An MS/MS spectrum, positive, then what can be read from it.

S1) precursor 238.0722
{"msms": [[84.0450, 19, "C4H6NO+ (loss of C7H6O4)"], [100.0398, 35, "C4H6NO2+ (loss of C7H6O3)"], [109.0287, 25, "C6H5O2+ (loss of C5H7NO3)"], [128.0709, 81], [146.0448, 50, "C5H8NO4+ (loss of C6H4O)"], [149.0267, 19], [164.0707, 40, "C9H10NO2+ (loss of C2H2O3)"], [174.0762, 49], [192.0664, 47, "C10H10NO3+ (loss of CH2O2)"], [238.0712, 100, "C11H12NO5+ (precursor)"]]}
Call: Likely formula C11H11NO5 ([M+H]+, ion C11H12NO5+). (p = 0.73). Elutes at 3.3 min.

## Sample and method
This injection: run type: blank
Project: Streptomyces clavuligerus Lab
Keywords: Specialized metabolites
